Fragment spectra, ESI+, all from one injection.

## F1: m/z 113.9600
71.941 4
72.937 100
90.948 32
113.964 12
Likely inorganic or metal-containing ion. (p = 0.80). Eluted at 6.1 min.

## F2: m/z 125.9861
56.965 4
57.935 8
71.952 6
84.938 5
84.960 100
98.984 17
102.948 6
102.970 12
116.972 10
Likely inorganic or metal-containing ion. (p = 0.80). Eluted at 6.2 min.

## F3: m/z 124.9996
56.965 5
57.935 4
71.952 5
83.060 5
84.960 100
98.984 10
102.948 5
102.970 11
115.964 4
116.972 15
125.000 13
Likely inorganic or metal-containing ion. (p = 0.80). Eluted at 6.3 min.

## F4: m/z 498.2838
57.070 13 C4H9+
60.045 8 C2H6NO+
60.081 8 C3H10N+
71.086 11 C5H11+
81.070 6 C6H9+
83.086 5 C6H11+
85.101 8 C6H13+
86.097 21 C5H12N+
87.100 5
88.039 54 C3H6NO2+
95.085 8 C7H11+
98.984 10 H4O4P+
104.107 93 C5H14NO+
105.110 23
106.050 33 C3H8NO3+
109.101 6 C8H13+
125.000 9 C2H6O4P+
155.010 32 C3H8O5P+
173.021 5 C3H10O6P+
184.073 100 C5H15NO4P+
185.077 30
186.078 7
239.237 4 C16H31O+
313.273 97 C19H37O3+
314.277 12
326.269 10 C19H36NO3+
393.240 11 C19H38O6P+
479.333 5
Tentatively the lipid LPS 16:0 (C22H44NO9P, [M+H]+). (p = 0.55). Eluted at 6.3 min.

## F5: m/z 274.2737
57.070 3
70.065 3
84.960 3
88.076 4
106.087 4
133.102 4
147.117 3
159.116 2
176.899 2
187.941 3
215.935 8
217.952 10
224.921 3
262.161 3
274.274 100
Ion formula C16H36NO2+; adduct and structure open. Eluted at 6.2 min.

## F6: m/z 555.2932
57.070 16 C4H9+
69.070 5 C5H9+
71.086 15 C5H11+
81.070 7 C6H9+
83.086 8 C6H11+
85.101 9 C6H13+
95.086 17 C7H11+
97.101 7 C7H13+
98.984 25 H4O4P+
109.028 6 C6H5O2+
109.101 10 C8H13+
155.010 100 C3H8O5P+
239.236 6
313.273 60 C19H37O3+
314.276 6
Probably LPI 16:0, C25H49O12P, as [M+H-H2O]+. (p = 0.83). Eluted at 6.3 min.

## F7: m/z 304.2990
58.066 18 C3H8N+
91.054 56 C7H7+
212.237 24 C14H30N+ loss of C7H8
304.299 100 precursor
Likely Benzododecinium, CCCCCCCCCCCC[N+](C)(C)Cc1ccccc1 or a close isomer (C21H38N, [M]+). Likely class: Benzene and substituted derivatives. (p = 0.76). Eluted at 6.2 min.
Chance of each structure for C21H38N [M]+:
  Benzododecinium, CCCCCCCCCCCC[N+](C)(C)Cc1ccccc1 (76%)
  something else (24%)

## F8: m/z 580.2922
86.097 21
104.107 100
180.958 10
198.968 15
Small ions: 104.107 C5H14NO+, 86.097 C5H12N+. Often a marker: 104.107 (choline), 86.097 (leucine or isoleucine immonium); isomers are possible. No formula scored well. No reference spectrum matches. Eluted at 6.1 min.

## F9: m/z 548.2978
54.025 7
60.045 10 C2H6NO+
67.055 8 C5H7+
79.054 12 C6H7+
81.070 27 C6H9+
86.097 14 C5H12N+
88.039 87 C3H6NO2+
91.054 6 C7H7+
93.070 22 C7H9+
95.086 27 C7H11+
98.984 24 H4O4P+
104.107 100 C5H14NO+
105.110 13
106.050 62 C3H8NO3+
107.085 8 C8H11+
109.101 8 C8H13+
121.101 12 C9H13+
135.117 7 C10H15+
145.101 7 C11H13+
155.011 12 C3H8O5P+
173.020 7 C3H10O6P+
184.073 100 C5H15NO4P+
185.076 12
261.023 6
271.242 6 C20H31+
289.252 9 C20H33O+
363.290 65 C23H39O3+
408.277 6
Tentatively the lipid LPS 20:3 (C26H46NO9P, [M+H]+). (p = 0.53). Eluted at 6.3 min.

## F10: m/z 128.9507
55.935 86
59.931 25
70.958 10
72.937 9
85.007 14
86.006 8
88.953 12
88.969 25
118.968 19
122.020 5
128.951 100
Likely inorganic or metal-containing ion. (p = 0.80). Eluted at 6.1 min.

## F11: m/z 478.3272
83.086 7 C6H11+
86.097 100 C5H12N+
104.106 6 C5H14NO+
125.000 13 C2H6O4P+
163.016 28 C5H8O4P+
184.074 7 C5H15NO4P+
204.858 5
264.218 5
307.994 6
310.739 6
337.274 55 C21H37O3+
419.255 7 C21H40O6P+ loss of C3H9N
434.121 7
478.330 67 precursor
Ion formula C24H49NO6P+; adduct and structure open. Likely class: Glycerophospholipids. (p = 0.98). Eluted at 6.1 min.

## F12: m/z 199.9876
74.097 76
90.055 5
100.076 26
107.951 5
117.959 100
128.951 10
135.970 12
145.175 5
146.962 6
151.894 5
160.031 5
Likely inorganic or metal-containing ion. (p = 0.80). Eluted at 6.1 min.

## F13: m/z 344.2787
55.055 5 C4H7+
67.054 9 C5H7+
69.034 7 C4H5O+
69.070 6 C5H9+
71.082 5
71.086 39 C5H11+
79.055 7 C6H7+
83.086 8 C6H11+
93.070 5 C7H9+
97.101 53 C7H13+
99.081 42 C6H11O+
104.106 6
107.086 27 C8H11+
109.101 8 C8H13+
125.096 100 C8H13O+
126.100 6
126.127 5
135.080 10 C9H11O+
135.116 6 C10H15+
149.132 6 C11H17+
153.091 11 C9H13O2+
158.182 5
203.128 94 C10H19O4+
233.802 6
256.004 9
259.207 8 C18H27O+ loss of CH11NO3
277.217 45 C18H29O2+ loss of CH9NO2
309.242 11 C19H33O3+ loss of H2O + NH3
Likely formula C19H34O4 ([M+NH4]+, ion C19H38NO4+). Likely class: Fatty Acyls. (p = 0.85). Eluted at 6.2 min.

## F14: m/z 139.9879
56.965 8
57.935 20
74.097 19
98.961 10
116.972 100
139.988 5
Likely inorganic or metal-containing ion. (p = 0.80). Eluted at 6.3 min.

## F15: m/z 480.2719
62.061 6 C2H8NO+
69.070 4 C5H9+
81.070 6 C6H9+
83.086 4 C6H11+
88.039 100 C3H6NO2+
95.085 10 C7H11+
155.010 31 C3H8O5P+
339.290 60 C21H39O3+
340.294 4
Tentatively the lipid LPS 16:0 (C22H44NO9P, [M+H-H2O]+). This ion alone may not settle the call. (p = 0.51). Eluted at 6.3 min.

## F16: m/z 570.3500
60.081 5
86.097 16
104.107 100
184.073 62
Small ions: 104.107 C5H14NO+, 86.097 C5H12N+, 60.081 C3H10N+. Often a marker: 104.107 (choline); isomers are possible. No formula scored well. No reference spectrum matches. Eluted at 6.2 min.

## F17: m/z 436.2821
57.070 24 C4H9+
71.086 9 C5H11+
78.969 5
81.070 10 C6H9+
95.085 8 C7H11+
110.136 8
142.844 7
155.011 100 C3H8O5P+
239.236 7 C16H31O+
269.065 7
282.279 37 C18H36NO+
313.273 8 C19H37O3+
393.240 32 C19H38O6P+ loss of C2H5N
436.281 8 precursor
Probably LPE 16:0, C21H44NO7P, as [M+H-H2O]+. (p = 0.72). Eluted at 6.2 min.

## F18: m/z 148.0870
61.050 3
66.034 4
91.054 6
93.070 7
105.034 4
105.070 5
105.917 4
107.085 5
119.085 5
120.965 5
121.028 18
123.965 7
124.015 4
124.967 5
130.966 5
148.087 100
Ion formula probably C8H10N3+. Eluted at 6.3 min.

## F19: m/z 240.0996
57.070 3 C4H9+
86.097 71 C5H12N+
98.984 3 H4O4P+
125.000 67 C2H6O4P+
181.026 50 C5H10O5P+ loss of C3H9N
240.100 100 precursor
[M]+ of C8H19NO5P; a weak lead is C[N+](C)(C)CCOP(=O)(O)OCCC=O or something close to it. Likely class: Organic phosphoric acids and derivatives. (p = 0.50). Eluted at 6.1 min.
Chance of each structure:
  Glycero-3-phosphocholine, C[N+](C)(C)CCOP(=O)([O-])OCC(O)CO as [M+H-H2O]+ (30%)
  C[N+](C)(C)CCOP(=O)(O)OCCC=O as [M]+ (21%)
  C[N+](C)(C)CCOP(=O)([O-])OCC1CO1 as [M+H]+ (6%)
  2-oxopropyl 2-(trimethylazaniumyl)ethyl phosphate, CC(=O)COP(=O)([O-])OCC[N+](C)(C)C as [M]+ (6%)
  something else (37%)

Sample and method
Species: Mus musculus
MS platform: Q Exactive
Preparation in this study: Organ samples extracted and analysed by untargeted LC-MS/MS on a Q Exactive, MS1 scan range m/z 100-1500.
Sample metadata: sex: female; material: blood
Data set: ABX 3D Mouse Plates 22-28
Tags: 3DMouse
